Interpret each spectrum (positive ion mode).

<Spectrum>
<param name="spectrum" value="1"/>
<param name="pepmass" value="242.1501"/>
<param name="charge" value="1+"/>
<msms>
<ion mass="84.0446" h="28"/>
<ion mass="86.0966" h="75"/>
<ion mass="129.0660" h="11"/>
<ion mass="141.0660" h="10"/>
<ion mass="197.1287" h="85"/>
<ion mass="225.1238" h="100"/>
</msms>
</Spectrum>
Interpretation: [M+H]+ of C11H19N3O3; a weak lead is CC(C)CC1NC(=O)C(CCC(N)=O)NC1=O or something close to it. Class: Carboxylic acids and derivatives. (p = 0.64). Observed at 78 s.
Structure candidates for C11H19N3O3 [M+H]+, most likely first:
- CC(C)CC1NC(=O)C(CCC(N)=O)NC1=O (64%)
- 3-(5-butan-2-yl-3,6-dioxopiperazin-2-yl)propanamide, CCC(C)C1NC(=O)C(CCC(N)=O)NC1=O (in silico) (3%)
- something else (33%)
Assigned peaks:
- 84.0446: C4H6NO+ (loss of C7H14N2O2)
- 86.0966: C5H12N+ (loss of C6H8N2O3)
- 129.0660: C5H9N2O2+ (loss of C6H11NO)
- 141.0660: C6H9N2O2+ (loss of C5H11NO)
- 197.1287: C10H17N2O2+ (loss of CH3NO)
- 225.1238: C11H17N2O3+ (loss of NH3)

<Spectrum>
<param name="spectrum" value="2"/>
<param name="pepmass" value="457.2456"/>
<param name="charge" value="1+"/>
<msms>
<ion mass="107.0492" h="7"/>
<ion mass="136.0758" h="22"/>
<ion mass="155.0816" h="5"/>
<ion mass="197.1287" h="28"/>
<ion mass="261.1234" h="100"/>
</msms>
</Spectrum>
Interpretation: [M+H]+ of C24H32N4O5; a weak lead is Mabetailiamide, CC(C)C1NC(=O)C2CCCN2C(=O)C(Cc2ccc(O)cc2)NC(=O)C2CCCN2C1=O or something close to it. (p = 0.59). Observed at 93 s.
Structure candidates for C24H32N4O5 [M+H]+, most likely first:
- Mabetailiamide, CC(C)C1NC(=O)C2CCCN2C(=O)C(Cc2ccc(O)cc2)NC(=O)C2CCCN2C1=O (59%)
- something else (41%)
Assigned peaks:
- 107.0492: C7H7O+
- 136.0758: C8H10NO+
- 155.0816: C7H11N2O2+
- 197.1287: C10H17N2O2+
- 261.1234: C14H17N2O3+ (loss of C10H16N2O2)

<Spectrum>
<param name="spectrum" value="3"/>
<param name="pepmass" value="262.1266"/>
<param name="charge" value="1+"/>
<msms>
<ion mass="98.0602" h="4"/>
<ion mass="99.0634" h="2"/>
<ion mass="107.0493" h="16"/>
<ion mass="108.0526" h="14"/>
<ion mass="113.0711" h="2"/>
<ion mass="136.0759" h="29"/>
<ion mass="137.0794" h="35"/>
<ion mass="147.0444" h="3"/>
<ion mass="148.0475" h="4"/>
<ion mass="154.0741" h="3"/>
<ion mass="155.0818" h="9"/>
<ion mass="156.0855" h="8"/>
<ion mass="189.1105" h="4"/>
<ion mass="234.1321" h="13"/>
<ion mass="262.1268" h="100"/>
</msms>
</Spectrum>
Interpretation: Tentative composition C14H17N2O3+. What was isolated is the M+1 isotope of that ion. (p = 0.87). Observed at 90 s.

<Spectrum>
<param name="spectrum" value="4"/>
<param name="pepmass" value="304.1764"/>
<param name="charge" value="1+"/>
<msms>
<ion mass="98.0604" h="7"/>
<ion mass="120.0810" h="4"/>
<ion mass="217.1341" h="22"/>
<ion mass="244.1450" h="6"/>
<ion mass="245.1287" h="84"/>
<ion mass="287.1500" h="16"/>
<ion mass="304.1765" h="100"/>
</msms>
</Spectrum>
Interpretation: [M+H]+ of C15H21N5O2; probably N=C(N)NCCCC1NC(=O)C(Cc2ccccc2)NC1=O or a near isomer. Class: Carboxylic acids and derivatives. (p = 0.74). Observed at 82 s.
Structure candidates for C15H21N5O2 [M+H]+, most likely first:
- N=C(N)NCCCC1NC(=O)C(Cc2ccccc2)NC1=O (74%)
- something else (26%)
Assigned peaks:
- 98.0604: C5H8NO+
- 120.0810: C8H10N+ (loss of C7H12N4O2)
- 217.1341: C13H17N2O+ (loss of C2H5N3O)
- 244.1450: C14H18N3O+ (loss of CH4N2O)
- 245.1287: C14H17N2O2+ (loss of CH5N3)
- 287.1500: C15H19N4O2+ (loss of NH3)
- 304.1765: precursor

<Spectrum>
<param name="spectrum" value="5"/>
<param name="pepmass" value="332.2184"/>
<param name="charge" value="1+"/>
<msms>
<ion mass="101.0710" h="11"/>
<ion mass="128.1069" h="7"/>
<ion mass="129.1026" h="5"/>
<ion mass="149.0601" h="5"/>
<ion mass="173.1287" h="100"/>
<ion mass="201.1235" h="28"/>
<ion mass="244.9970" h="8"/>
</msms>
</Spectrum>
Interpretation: Ion C15H30N3O5+, likely [M+H]+ of C15H29N3O5; structure open. (p = 0.97). Observed at 110 s.
Structure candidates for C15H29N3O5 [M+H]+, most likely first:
- Thr-Val-Leu, CC(C)CC(NC(=O)C(NC(=O)C(N)C(C)O)C(C)C)C(=O)O (21%)
- Thr-Val-Ile, CCC(C)C(NC(=O)C(NC(=O)C(N)C(C)O)C(C)C)C(=O)O (9%)
- something else (70%)
Assigned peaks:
- 101.0710: C4H9N2O+
- 128.1069: C7H14NO+
- 129.1026: C6H13N2O+
- 149.0601: C9H9O2+ (loss of C6H21N3O3)
- 173.1287: C8H17N2O2+ (loss of C7H13NO3)
- 201.1235: C9H17N2O3+ (loss of C6H13NO2)

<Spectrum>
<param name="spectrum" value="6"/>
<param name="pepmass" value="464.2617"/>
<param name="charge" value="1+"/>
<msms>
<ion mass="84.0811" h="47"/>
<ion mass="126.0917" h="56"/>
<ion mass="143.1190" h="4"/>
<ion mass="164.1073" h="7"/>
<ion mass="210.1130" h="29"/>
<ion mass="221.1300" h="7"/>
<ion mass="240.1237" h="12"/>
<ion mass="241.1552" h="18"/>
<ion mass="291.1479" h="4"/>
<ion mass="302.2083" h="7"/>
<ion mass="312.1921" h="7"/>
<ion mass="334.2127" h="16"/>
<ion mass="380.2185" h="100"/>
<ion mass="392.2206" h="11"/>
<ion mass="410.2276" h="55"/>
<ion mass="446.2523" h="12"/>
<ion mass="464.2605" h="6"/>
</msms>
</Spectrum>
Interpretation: Ion C20H38N3O9+, likely [M+H]+ of C20H37N3O9; structure open. (p = 0.81). Observed at 80 s.
Assigned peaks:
- 84.0811: C5H10N+
- 126.0917: C7H12NO+
- 143.1190: C7H15N2O+
- 164.1073: C10H14NO+
- 210.1130: C11H16NO3+
- 240.1237: C12H18NO4+
- 241.1552: C12H21N2O3+
- 302.2083: C14H28N3O4+ (loss of C6H10O5)
- 312.1921: C15H26N3O4+ (loss of C5H12O5)
- 334.2127: C18H28N3O3+ (loss of C2H10O6)
- 380.2185: C19H30N3O5+ (loss of CH8O4)
- 410.2276: C20H32N3O6+ (loss of 3 H2O)
- 446.2523: C20H36N3O8+ (loss of H2O)
- 464.2605: precursor

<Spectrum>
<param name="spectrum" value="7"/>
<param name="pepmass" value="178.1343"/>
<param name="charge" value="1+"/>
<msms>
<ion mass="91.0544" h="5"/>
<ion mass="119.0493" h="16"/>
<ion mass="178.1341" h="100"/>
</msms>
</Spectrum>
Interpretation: Tentative composition C10H16N3+. Observed at 103 s.

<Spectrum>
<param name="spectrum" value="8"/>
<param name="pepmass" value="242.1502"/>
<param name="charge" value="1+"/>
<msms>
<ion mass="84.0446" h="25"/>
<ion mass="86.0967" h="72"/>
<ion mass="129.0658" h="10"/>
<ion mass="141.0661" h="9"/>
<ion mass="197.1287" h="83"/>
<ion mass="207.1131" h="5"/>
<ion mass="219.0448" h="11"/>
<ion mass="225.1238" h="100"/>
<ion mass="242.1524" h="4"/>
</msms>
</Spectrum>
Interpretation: [M+H]+ of C11H19N3O3; a weak lead is CC(C)CC1NC(=O)C(CCC(N)=O)NC1=O or something close to it. (p = 0.64). Observed at 83 s.
Structure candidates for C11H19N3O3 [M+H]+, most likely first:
- CC(C)CC1NC(=O)C(CCC(N)=O)NC1=O (64%)
- 3-(5-butan-2-yl-3,6-dioxopiperazin-2-yl)propanamide, CCC(C)C1NC(=O)C(CCC(N)=O)NC1=O (in silico) (3%)
- something else (33%)
Assigned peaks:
- 84.0446: C4H6NO+ (loss of C7H14N2O2)
- 86.0967: C5H12N+ (loss of C6H8N2O3)
- 129.0658: C5H9N2O2+ (loss of C6H11NO)
- 141.0661: C6H9N2O2+ (loss of C5H11NO)
- 197.1287: C10H17N2O2+ (loss of CH3NO)
- 207.1131: C11H15N2O2+ (loss of H2O + NH3)
- 225.1238: C11H17N2O3+ (loss of NH3)
- 242.1524: precursor

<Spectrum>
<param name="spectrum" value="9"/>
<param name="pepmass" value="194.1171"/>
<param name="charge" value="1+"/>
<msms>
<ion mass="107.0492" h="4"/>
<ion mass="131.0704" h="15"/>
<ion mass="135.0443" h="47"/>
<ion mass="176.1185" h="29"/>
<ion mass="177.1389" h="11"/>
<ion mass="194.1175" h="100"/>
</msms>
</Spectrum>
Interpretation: Tentative composition C11H16NO2+. Observed at 82 s.

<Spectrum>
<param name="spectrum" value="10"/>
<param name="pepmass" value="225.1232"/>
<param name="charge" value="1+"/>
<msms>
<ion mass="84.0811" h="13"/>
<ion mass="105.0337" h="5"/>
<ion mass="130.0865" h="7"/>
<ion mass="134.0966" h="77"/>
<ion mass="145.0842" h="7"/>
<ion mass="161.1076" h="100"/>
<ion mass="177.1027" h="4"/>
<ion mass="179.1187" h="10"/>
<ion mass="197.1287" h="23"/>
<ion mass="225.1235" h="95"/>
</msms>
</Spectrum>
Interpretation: Tentatively 2-amino-6-(2-formylpyrrol-1-yl)hexanoic acid, NC(CCCCn1cccc1C=O)C(=O)O (C11H16N2O3, [M+H]+). (p = 0.53). Observed at 90 s.
Structure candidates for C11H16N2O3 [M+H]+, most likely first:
- 2-amino-6-(2-formylpyrrol-1-yl)hexanoic acid, NC(CCCCn1cccc1C=O)C(=O)O (53%)
- something else (47%)
Assigned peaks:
- 84.0811: C5H10N+ (loss of C6H7NO3)
- 105.0337: C7H5O+ (loss of C4H12N2O2)
- 130.0865: C6H12NO2+ (loss of C5H5NO)
- 134.0966: C9H12N+ (loss of C2H5NO3)
- 161.1076: C10H13N2+ (loss of CH2O2 + H2O)
- 177.1027: C10H13N2O+ (loss of CH4O2)
- 179.1187: C10H15N2O+ (loss of CH2O2)
- 197.1287: C10H17N2O2+ (loss of CO)
- 225.1235: precursor

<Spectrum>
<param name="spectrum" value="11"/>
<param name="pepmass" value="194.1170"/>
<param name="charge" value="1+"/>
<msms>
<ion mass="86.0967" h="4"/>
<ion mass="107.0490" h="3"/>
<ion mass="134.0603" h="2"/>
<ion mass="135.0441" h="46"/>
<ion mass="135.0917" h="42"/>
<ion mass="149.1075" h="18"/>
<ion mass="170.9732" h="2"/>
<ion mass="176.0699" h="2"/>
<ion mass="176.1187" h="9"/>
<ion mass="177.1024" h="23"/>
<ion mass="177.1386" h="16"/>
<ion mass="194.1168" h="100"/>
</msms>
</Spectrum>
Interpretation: Composition C11H16NO2+; not identified further. A better scan would help confirm this. Observed at 88 s.

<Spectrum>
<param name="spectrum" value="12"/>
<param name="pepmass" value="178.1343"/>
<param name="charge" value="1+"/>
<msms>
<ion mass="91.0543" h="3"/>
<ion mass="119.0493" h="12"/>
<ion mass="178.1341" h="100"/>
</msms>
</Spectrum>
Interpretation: Tentative composition C10H16N3+. A better scan would help confirm this. Observed at 98 s.

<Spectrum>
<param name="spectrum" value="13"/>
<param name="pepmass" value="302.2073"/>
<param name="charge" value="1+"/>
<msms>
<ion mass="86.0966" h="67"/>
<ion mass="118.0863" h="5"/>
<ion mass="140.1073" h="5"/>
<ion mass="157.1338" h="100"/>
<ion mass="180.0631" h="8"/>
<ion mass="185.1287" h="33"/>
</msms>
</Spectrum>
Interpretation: [M+H]+ of C14H27N3O4; a weak lead is Ala-Ile-Val, CCC(C)C(NC(=O)C(C)N)C(=O)NC(C(=O)O)C(C)C or something close to it. (p = 0.58). Observed at 105 s.
Structure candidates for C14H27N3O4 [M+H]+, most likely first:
- Ala-Ile-Val, CCC(C)C(NC(=O)C(C)N)C(=O)NC(C(=O)O)C(C)C (58%)
- Ala-Leu-Val, CC(C)CC(NC(=O)C(C)N)C(=O)NC(C(=O)O)C(C)C (6%)
- something else (36%)
Assigned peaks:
- 86.0966: C5H12N+
- 118.0863: C5H12NO2+ (loss of C9H16N2O2)
- 140.1073: C8H14NO+ (loss of C6H14N2O3)
- 157.1338: C8H17N2O+ (loss of C6H11NO3)
- 185.1287: C9H17N2O2+ (loss of C5H11NO2)

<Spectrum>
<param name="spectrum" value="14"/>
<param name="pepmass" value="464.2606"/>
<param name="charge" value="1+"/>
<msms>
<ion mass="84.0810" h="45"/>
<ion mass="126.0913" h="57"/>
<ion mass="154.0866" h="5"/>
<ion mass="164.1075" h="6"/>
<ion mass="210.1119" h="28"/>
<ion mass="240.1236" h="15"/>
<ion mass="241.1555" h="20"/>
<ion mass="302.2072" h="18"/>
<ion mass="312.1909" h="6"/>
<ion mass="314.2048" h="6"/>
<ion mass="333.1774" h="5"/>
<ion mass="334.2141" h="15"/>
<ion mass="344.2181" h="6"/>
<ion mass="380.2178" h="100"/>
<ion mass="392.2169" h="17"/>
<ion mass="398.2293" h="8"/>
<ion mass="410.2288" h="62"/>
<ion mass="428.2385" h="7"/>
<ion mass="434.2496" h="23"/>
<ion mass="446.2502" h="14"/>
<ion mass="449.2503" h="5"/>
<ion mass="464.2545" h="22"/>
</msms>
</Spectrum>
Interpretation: Ion C20H38N3O9+, likely [M+H]+ of C20H37N3O9; structure open. (p = 0.80). Observed at 86 s.
Assigned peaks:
- 84.0810: C5H10N+
- 126.0913: C7H12NO+
- 154.0866: C8H12NO2+
- 164.1075: C10H14NO+
- 210.1119: C11H16NO3+
- 240.1236: C12H18NO4+
- 241.1555: C12H21N2O3+
- 302.2072: C14H28N3O4+ (loss of C6H10O5)
- 312.1909: C15H26N3O4+ (loss of C5H12O5)
- 334.2141: C18H28N3O3+ (loss of C2H10O6)
- 344.2181: C16H30N3O5+ (loss of C4H8O4)
- 380.2178: C19H30N3O5+ (loss of CH8O4)
- 392.2169: C20H30N3O5+ (loss of H8O4)
- 398.2293: C19H32N3O6+ (loss of CH6O3)
- 410.2288: C20H32N3O6+ (loss of 3 H2O)
- 428.2385: C20H34N3O7+ (loss of 2 H2O)
- 434.2496: C19H36N3O8+ (loss of CH2O)
- 446.2502: C20H36N3O8+ (loss of H2O)

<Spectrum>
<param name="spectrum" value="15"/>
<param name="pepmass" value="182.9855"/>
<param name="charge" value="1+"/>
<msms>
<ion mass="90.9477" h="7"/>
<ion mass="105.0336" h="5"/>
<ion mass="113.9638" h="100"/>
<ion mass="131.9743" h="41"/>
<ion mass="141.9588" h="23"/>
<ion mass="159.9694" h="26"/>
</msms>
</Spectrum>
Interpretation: Reads as inorganic or metal-containing ion. (p = 0.80). Observed at 86 s.

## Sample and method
Sample origin: Amycolatopsis
Instrument: Q-Exactive
Study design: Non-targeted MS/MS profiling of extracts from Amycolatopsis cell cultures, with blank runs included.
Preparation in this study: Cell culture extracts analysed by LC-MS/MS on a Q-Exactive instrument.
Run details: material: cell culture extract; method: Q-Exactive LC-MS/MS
Data set: Amycolatopsis Extracts
Tags: Amycolatopsis, LC-MS/MS, extracts
